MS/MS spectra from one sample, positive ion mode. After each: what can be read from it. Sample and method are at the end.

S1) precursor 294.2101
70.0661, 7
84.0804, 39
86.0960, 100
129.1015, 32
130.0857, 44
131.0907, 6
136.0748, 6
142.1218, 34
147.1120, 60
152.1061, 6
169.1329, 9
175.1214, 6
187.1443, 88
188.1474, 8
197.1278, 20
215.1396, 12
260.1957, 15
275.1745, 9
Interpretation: Low-mass fragments fit 86.0960 C5H12N+, 84.0804 C5H10N+. Often a marker: 86.0960 (leucine or isoleucine immonium), 84.0804 (lysine or pipecolate immonium); isomers are possible. It comes off at 205 s.

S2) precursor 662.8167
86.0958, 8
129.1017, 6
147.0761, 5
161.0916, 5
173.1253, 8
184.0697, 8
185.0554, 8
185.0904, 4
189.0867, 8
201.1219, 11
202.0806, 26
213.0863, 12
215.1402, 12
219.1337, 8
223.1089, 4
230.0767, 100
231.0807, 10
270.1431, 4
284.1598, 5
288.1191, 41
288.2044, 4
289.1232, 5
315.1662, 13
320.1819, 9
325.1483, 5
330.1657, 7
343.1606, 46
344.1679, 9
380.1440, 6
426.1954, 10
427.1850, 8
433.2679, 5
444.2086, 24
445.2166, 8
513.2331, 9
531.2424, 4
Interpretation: Low-mass fragments fit 161.0916 C6H13N2O3+, 129.1017 C6H13N2O+, 86.0958 C5H12N+. It comes off at 214 s.

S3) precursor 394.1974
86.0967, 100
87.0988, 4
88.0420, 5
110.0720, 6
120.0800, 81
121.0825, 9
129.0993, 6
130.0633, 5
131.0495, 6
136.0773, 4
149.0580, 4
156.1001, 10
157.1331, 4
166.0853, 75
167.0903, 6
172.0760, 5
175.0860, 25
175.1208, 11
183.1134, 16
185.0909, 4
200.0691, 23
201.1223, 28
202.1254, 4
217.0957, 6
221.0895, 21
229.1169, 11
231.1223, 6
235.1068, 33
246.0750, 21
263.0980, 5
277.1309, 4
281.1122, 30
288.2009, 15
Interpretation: Likely formula C19H27N3O6 ([M+H]+, ion C19H28N3O6+). Estimated probability 0.96. It comes off at 218 s.
Peak formulas, by exact mass: 86.0967 C5H12N+; 120.0800 C8H10N+; 131.0495 C9H7O+; 157.1331 C8H17N2O+; 166.0853 C9H12NO2+; 172.0760 C11H10NO+; 175.0860 C10H11N2O+; 200.0691 C12H10NO2+; 201.1223 C9H17N2O3+; 217.0957 C12H13N2O2+; 229.1169 C10H17N2O4+; 231.1223 C11H19O5+; 235.1068 C12H15N2O3+; 246.0750 C13H12NO4+; 281.1122 C13H17N2O5+
Possible structures for C19H27N3O6 [M+H]+ (probability): Ile-Asp-Phe, CCC(C)C(N)C(=O)NC(CC(=O)O)C(=O)NC(Cc1ccccc1)C(=O)O: 30%; Leu-Asp-Phe, CC(C)CC(N)C(=O)NC(CC(=O)O)C(=O)NC(Cc1ccccc1)C(=O)O: 12%; something else: 58%

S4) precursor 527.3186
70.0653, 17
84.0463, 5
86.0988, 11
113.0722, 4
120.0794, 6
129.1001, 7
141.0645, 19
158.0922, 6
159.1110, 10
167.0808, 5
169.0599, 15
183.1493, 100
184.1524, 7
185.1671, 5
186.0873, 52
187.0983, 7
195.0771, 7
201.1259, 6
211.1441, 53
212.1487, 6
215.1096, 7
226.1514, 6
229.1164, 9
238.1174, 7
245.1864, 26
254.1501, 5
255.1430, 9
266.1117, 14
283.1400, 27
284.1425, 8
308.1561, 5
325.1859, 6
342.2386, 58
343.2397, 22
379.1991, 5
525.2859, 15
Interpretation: Tentative composition C24H43N6O7+. A better scan would help confirm this. Estimated probability 0.59. It comes off at 223 s.
Peak formulas, by exact mass: 70.0653 C4H8N+; 158.0922 C6H12N3O2+; 167.0808 C8H11N2O2+; 169.0599 C7H9N2O3+; 183.1493 C10H19N2O+; 186.0873 C7H12N3O3+; 211.1441 C11H19N2O2+; 238.1174 C11H16N3O3+; 254.1501 C12H20N3O3+; 255.1430 C10H23O7+; 266.1117 C10H14N6O3+•; 283.1400 C12H19N4O4+; 308.1561 C10H22N5O6+; 325.1859 C15H25N4O4+; 342.2386 C17H32N3O4+

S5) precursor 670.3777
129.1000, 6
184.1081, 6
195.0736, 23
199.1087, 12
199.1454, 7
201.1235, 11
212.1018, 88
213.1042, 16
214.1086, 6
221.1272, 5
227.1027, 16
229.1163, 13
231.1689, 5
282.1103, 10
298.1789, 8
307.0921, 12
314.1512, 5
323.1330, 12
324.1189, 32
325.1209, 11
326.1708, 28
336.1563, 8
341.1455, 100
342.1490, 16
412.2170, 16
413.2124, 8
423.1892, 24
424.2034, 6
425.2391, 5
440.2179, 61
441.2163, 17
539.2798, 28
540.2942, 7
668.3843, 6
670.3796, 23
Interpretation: Tentative composition C30H52N7O10+. Estimated probability 0.69. It comes off at 229 s.
Peak formulas, by exact mass: 184.1081 C8H14N3O2+; 201.1235 C9H17N2O3+; 212.1018 C9H14N3O3+; 221.1272 C12H17N2O2+; 229.1163 C8H15N5O3+•; 231.1689 C11H23N2O3+; 282.1103 C15H14N4O2+•; 298.1789 C19H24NO2+; 336.1563 C17H18N7O+; 341.1455 C14H21N4O6+; 423.1892 C21H29NO8+•; 424.2034 C15H30N5O9+; 425.2391 C20H33N4O6+; 539.2798 C24H39N6O8+; 670.3796 C30H52N7O10+ (precursor)

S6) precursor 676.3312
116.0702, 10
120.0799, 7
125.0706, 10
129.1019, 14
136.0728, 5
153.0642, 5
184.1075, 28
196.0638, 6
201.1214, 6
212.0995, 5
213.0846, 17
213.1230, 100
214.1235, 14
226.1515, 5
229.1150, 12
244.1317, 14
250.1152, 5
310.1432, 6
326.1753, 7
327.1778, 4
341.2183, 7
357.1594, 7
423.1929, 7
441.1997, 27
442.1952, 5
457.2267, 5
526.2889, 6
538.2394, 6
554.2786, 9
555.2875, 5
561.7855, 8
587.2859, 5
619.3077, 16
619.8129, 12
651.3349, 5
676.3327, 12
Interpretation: Low-mass fragments fit 129.1019 C6H13N2O+, 125.0706 C6H9N2O+, 120.0799 C8H10N+, 116.0702 C5H10NO2+. It comes off at 237 s.

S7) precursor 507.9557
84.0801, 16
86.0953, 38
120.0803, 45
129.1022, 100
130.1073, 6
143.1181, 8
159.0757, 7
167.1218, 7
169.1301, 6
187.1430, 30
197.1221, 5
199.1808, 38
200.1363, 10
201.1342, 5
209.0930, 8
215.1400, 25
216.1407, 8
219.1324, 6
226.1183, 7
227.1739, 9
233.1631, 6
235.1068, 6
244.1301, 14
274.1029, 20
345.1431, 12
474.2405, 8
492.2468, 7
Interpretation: Low-mass fragments fit 159.0757 C6H11N2O3+, 143.1181 C7H15N2O+, 129.1022 C6H13N2O+, 120.0803 C8H10N+, 84.0801 C5H10N+. Often a marker: 120.0803 (phenylalanine immonium), 84.0801 (lysine or pipecolate immonium); isomers are possible. It comes off at 241 s.

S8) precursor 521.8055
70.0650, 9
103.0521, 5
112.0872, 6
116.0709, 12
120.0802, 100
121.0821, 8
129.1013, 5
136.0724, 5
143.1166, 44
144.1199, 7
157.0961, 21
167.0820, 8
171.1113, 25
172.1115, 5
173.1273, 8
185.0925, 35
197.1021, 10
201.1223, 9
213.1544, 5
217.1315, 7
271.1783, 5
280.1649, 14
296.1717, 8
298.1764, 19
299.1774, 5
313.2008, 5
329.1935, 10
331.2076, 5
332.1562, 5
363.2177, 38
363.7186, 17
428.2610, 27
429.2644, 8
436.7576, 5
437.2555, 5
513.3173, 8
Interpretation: Low-mass fragments fit 120.0802 C8H10N+, 116.0709 C5H10NO2+, 70.0650 C4H8N+. Often a marker: 120.0802 (phenylalanine immonium); isomers are possible. It comes off at 242 s.

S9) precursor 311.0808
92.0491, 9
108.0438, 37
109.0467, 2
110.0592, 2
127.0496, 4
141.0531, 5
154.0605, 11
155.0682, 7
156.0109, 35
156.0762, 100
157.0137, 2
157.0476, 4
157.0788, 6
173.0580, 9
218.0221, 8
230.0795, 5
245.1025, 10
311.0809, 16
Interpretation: [M+H]+ of C12H14N4O4S, probably Sulfadimethoxine, COc1cc(NS(=O)(=O)c2ccc(N)cc2)nc(OC)n1. Likely class: Benzene and substituted derivatives. Estimated probability 0.79. It comes off at 260 s.
Peak formulas, by exact mass: 92.0491 C6H6N+ (piece *c1ccc(N)cc1); 108.0438 C6H6NO+; 154.0605 C6H8N3O2+ (piece *Nc1cc(OC)nc(OC)n1); 156.0109 C6H6NO2S+ (piece *S(=O)(=O)c1ccc(N)cc1); 156.0762 C6H10N3O2+ (piece *Nc1cc(OC)nc(OC)n1); 218.0221 C6H8N3O4S+ (piece *S(=O)(=O)Nc1cc(OC)nc(OC)n1); 245.1025 C12H13N4O2+ (H2O2S lost); 311.0809 C12H15N4O4S+ (precursor)
Possible structures for C12H14N4O4S [M+H]+ (probability): Sulfadimethoxine, COc1cc(NS(=O)(=O)c2ccc(N)cc2)nc(OC)n1: 79%; sulphamoprine, COc1cc(OC)nc(NS(=O)(=O)c2ccc(N)cc2)n1: 9%; Sulfadoxine, COc1ncnc(NS(=O)(=O)c2ccc(N)cc2)c1OC: 5%; something else: 7%

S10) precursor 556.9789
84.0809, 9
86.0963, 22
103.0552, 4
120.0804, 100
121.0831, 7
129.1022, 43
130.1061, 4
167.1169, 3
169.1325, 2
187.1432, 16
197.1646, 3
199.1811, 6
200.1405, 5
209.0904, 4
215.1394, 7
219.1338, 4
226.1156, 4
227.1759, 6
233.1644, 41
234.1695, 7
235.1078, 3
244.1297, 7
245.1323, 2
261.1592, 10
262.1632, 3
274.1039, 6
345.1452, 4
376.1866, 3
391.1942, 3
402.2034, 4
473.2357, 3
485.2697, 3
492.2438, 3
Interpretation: Low-mass fragments fit 129.1022 C6H13N2O+, 120.0804 C8H10N+, 86.0963 C5H12N+, 84.0809 C5H10N+. Often a marker: 120.0804 (phenylalanine immonium), 86.0963 (leucine or isoleucine immonium); isomers are possible. It comes off at 262 s.

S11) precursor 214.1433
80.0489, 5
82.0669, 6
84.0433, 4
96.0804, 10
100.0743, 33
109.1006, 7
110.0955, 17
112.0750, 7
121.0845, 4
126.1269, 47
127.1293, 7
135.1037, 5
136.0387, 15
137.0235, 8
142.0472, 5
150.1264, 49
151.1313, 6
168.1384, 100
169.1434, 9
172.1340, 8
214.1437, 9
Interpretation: Likely formula C11H19NO3 ([M+H]+, ion C11H20NO3+). Likely class: Carboxylic acids and derivatives. A better scan would help confirm this. Estimated probability 0.86. It comes off at 275 s.
Peak formulas, by exact mass: 80.0489 C5H6N+; 84.0433 C4H6NO+; 96.0804 C6H10N+; 109.1006 C8H13+; 110.0955 C7H12N+; 112.0750 C6H10NO+; 126.1269 C8H16N+ (C3H4O3 lost); 150.1264 C10H16N+ (CH2O2 + H2O lost); 168.1384 C10H18NO+ (CH2O2 lost); 214.1437 C11H20NO3+ (precursor)
Possible structures for C11H19NO3 [M+H]+ (probability): 4-methyl-2-[[(Z)-4-oxopent-2-en-2-yl]amino]pentanoic acid, CC(=O)C=C(C)NC(CC(C)C)C(=O)O: 43%; 2-acetamido-3-propylhex-2-enoic acid, CCCC(CCC)=C(NC(C)=O)C(=O)O: 5%; N-methyl-N-[(3R)-5-methyl-2-oxohexan-3-yl]-2-oxopropanamide, CC(=O)C(=O)N(C)C(CC(C)C)C(C)=O: 3%; something else: 49%

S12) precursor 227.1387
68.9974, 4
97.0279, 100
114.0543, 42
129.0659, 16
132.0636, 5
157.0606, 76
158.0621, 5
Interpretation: [M+H]+ of C11H18N2O3; best candidate, uncertain: pentobarbital, CCCC(C)C1(CC)C(=O)NC(=O)NC1=O. Likely class: Azolidines. Estimated probability 0.58. It comes off at 283 s.
Peak formulas, by exact mass: 68.9974 C3HO2+; 97.0279 C5H5O2+; 114.0543 C5H8NO2+; 129.0659 C5H9N2O2+ (C6H10O lost); 157.0606 C6H9N2O3+ (C5H10 lost)
Possible structures for C11H18N2O3 [M+H]+ (probability): pentobarbital, CCCC(C)C1(CC)C(=O)NC(=O)NC1=O: 58%; 5-ethyl-5-pentan-3-yl-1,3-diazinane-2,4,6-trione, CCC(CC)C1(CC)C(=O)NC(=O)NC1=O: 6%; Amobarbital, CCC1(CCC(C)C)C(=O)N=C(O)NC1=O: 6%; 5-ethyl-1-pentan-2-yl-1,3-diazinane-2,4,6-trione, CCCC(C)N1C(=O)NC(=O)C(CC)C1=O: 5%; something else: 25%

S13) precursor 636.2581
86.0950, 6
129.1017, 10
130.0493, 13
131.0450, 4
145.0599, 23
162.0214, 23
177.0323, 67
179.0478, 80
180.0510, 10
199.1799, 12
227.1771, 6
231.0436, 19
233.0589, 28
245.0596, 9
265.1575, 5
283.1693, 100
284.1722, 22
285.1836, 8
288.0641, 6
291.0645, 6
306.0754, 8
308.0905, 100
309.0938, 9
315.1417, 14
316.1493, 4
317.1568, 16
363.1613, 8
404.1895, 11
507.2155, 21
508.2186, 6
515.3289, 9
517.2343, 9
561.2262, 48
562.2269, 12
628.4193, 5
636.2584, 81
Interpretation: Tentative composition C30H42N3O10S+. Likely class: Carboxylic acids and derivatives. Estimated probability 0.69. It comes off at 296 s.
Peak formulas, by exact mass: 129.1017 C6H13N2O+; 130.0493 C5H8NO3+; 131.0450 C4H7N2O3+; 145.0599 C5H9N2O3+; 162.0214 C5H8NO3S+; 199.1799 C11H23N2O+; 245.0596 C17H9O2+; 283.1693 C19H23O2+; 285.1836 C19H25O2+; 316.1493 C13H22N3O6+; 317.1568 C19H25O2S+; 363.1613 C20H27O4S+; 507.2155 C25H35N2O7S+; 517.2343 C27H37N2O6S+; 561.2262 C28H37N2O8S+ (C2H5NO2 lost); 636.2584 C30H42N3O10S+ (precursor)

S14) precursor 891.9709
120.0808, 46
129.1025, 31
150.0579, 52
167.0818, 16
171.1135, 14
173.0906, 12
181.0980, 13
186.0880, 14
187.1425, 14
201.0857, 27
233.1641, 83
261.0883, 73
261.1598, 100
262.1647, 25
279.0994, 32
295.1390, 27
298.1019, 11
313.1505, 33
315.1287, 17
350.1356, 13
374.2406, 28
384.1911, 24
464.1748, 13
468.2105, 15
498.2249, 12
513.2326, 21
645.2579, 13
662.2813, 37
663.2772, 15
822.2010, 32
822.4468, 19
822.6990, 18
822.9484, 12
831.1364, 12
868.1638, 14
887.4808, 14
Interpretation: Low-mass fragments fit 129.1025 C6H13N2O+, 120.0808 C8H10N+. Often a marker: 120.0808 (phenylalanine immonium); isomers are possible. It comes off at 301 s.

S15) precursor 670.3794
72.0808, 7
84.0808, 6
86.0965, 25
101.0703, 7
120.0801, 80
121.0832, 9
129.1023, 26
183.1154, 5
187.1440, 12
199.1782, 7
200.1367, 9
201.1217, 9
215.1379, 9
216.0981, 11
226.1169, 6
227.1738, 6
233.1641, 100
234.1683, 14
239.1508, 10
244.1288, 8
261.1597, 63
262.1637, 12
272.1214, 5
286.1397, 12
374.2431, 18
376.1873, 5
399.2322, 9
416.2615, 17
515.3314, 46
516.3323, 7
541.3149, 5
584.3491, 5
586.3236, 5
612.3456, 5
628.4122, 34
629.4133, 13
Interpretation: Low-mass fragments fit 129.1023 C6H13N2O+, 120.0801 C8H10N+, 101.0703 C4H9N2O+, 86.0965 C5H12N+, 84.0808 C5H10N+, 72.0808 C4H10N+. Often a marker: 120.0801 (phenylalanine immonium), 86.0965 (leucine or isoleucine immonium); isomers are possible. It comes off at 305 s.

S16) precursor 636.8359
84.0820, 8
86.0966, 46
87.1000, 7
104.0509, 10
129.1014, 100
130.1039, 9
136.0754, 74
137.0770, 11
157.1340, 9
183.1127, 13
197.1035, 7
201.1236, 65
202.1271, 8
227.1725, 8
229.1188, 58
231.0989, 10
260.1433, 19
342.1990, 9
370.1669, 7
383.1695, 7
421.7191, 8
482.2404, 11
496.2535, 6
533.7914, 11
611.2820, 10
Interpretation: Low-mass fragments fit 136.0754 C8H10NO+, 86.0966 C5H12N+. Often a marker: 136.0754 (tyrosine immonium), 86.0966 (leucine or isoleucine immonium); isomers are possible. It comes off at 305 s.

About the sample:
Source given for the study: food metagenome
Mass spectrometer: maXis
Method: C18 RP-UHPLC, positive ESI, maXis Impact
Extract: ethanol-water (19:1)
Strain: Kroger brand
Material: ground meat
Title: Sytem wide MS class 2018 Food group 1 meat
Keywords: meat, food, GFOP
MassIVE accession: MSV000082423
